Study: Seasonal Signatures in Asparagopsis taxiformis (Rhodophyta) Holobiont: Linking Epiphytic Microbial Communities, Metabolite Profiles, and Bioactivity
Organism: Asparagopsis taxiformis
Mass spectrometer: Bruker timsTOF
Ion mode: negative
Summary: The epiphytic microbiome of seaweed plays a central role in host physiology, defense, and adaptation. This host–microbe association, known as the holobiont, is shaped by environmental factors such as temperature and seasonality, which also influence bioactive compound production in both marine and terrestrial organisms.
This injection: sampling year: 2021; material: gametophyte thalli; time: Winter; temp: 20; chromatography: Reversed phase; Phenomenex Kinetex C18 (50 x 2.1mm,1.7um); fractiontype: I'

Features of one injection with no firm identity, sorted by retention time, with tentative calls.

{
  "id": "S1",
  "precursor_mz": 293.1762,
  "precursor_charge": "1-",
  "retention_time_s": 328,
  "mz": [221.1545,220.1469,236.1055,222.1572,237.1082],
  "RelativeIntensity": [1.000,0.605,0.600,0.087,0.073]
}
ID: Tentatively CC(C)(C)C1=CC(O)(CCC(=O)O)C=C(C(C)(C)C)C1=O or a related isomer (C17H26O4, [M-H]-). Estimated probability 0.51.
Peaks:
m/z 236.1055 C13H16O4-•
m/z 221.1545 C14H21O2- loss of C3H4O2
m/z 220.1469 C14H20O2-•
Ranked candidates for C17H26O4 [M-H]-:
CC(C)(C)C1=CC(O)(CCC(=O)O)C=C(C(C)(C)C)C1=O (0.44)
2-(3,5-ditert-butyl-4-hydroxyphenoxy)propanoic acid, CC(Oc1cc(C(C)(C)C)c(O)c(C(C)(C)C)c1)C(=O)O (0.10)
not listed (0.46)

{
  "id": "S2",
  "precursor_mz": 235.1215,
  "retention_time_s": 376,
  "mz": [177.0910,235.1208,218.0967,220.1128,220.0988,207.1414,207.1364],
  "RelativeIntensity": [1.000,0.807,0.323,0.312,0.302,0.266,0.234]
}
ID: Best ion formula, uncertain: C11H15N4O2-. A better scan would help confirm this.

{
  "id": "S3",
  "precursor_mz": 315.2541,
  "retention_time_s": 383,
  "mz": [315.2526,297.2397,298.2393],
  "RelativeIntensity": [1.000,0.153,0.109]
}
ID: Composition C18H35O4-; not identified further. A better scan would help confirm this.

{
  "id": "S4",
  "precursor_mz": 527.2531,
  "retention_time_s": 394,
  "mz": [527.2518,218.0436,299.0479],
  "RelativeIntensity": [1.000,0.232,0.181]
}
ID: Probably SQMG 14:0, C23H44O11S, as [M-H]-. A better scan would help confirm this. Estimated probability 0.77.
Peaks:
m/z 527.2518 C23H43O11S- precursor
m/z 218.0436 C8H10O7-•

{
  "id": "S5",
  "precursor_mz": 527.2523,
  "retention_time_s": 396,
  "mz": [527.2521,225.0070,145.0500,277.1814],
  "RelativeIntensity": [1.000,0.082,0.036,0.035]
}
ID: Tentatively the lipid SQMG 14:0 (C23H44O11S, [M-H]-). A better scan would help confirm this. Estimated probability 0.52.
Peaks:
m/z 527.2521 C23H43O11S- precursor
m/z 277.1814 C17H25O3-
m/z 225.0070 C6H9O7S-
m/z 145.0500 C6H9O4-

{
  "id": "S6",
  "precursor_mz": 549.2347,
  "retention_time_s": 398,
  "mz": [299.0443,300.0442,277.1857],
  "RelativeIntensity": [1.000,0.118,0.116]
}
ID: Probably SQMG 14:0, C23H44O11S, as [M+Na-2H]-. Another ion of the same compound would help confirm this. Estimated probability 0.83.
Peaks:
m/z 299.0443 C9H15O9S-

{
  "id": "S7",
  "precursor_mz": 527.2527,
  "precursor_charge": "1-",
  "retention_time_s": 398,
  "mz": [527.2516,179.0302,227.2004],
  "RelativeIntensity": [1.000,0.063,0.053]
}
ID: Composition C23H43O11S-; not identified further. A better scan would help confirm this.

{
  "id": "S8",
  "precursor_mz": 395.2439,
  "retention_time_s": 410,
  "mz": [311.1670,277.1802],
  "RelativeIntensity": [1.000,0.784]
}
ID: Composition C22H35O6-; not identified further. A better scan would help confirm this.

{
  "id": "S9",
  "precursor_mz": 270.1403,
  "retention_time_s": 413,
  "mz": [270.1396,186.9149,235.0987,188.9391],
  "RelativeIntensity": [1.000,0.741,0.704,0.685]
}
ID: Likely multiply charged ion. Another ion of the same compound would help confirm this. Estimated probability 0.90.

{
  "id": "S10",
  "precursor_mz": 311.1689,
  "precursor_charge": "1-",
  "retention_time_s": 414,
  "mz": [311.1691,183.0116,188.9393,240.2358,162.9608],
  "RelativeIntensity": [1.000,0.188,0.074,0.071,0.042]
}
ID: Likely formula C17H28O3S ([M-H]-, ion C17H27O3S-). Estimated probability 0.84.
Peaks:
m/z 311.1691 C17H27O3S- precursor
m/z 183.0116 C8H7O3S-
Ranked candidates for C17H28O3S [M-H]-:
C11-LAS, CCCCCCC(CCCC)c1ccc(S(=O)(=O)O)cc1 (0.29)
4-undecan-3-ylbenzenesulfonic acid, CCCCCCCCC(CC)c1ccc(S(=O)(=O)O)cc1 (0.07)
4-undecylbenzenesulfonic acid, CCCCCCCCCCCc1ccc(S(=O)(=O)O)cc1 (0.07)
not listed (0.57)

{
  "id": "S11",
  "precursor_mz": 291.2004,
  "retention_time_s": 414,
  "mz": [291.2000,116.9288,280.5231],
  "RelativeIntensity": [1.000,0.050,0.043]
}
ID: Best ion formula, uncertain: C15H31O3S-. Another ion of the same compound would help confirm this.

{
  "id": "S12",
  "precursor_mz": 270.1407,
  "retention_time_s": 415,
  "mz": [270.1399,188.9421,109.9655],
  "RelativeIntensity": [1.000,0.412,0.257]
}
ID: Likely multiply charged ion. Another ion of the same compound would help confirm this. Estimated probability 0.90.

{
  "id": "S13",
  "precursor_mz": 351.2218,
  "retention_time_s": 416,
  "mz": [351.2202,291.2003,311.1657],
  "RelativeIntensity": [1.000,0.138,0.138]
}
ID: Best ion formula, uncertain: C17H35O5S-. Estimated probability 0.80.
Peaks:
m/z 351.2202 C17H35O5S- precursor
m/z 291.2003 C15H31O3S- loss of C2H4O2

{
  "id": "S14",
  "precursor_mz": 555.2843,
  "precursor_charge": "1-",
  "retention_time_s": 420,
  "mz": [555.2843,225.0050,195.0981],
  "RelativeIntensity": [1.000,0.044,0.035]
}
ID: Tentatively the lipid SQMG 16:0 (C25H48O11S, [M-H]-). A better scan would help confirm this. Estimated probability 0.60.
Peaks:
m/z 555.2843 C25H47O11S- precursor
m/z 225.0050 C9H5O7-

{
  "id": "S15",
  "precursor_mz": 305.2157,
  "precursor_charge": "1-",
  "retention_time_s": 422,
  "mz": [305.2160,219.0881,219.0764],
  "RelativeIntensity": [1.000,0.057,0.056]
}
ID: Best ion formula, uncertain: C16H33O3S-. Possibly formed in the source.

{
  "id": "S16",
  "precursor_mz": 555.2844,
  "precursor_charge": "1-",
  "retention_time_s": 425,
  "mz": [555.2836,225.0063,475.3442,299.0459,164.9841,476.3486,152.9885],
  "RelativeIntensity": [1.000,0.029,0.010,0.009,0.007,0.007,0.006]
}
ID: Best ion formula, uncertain: C25H47O11S-. A better scan would help confirm this.
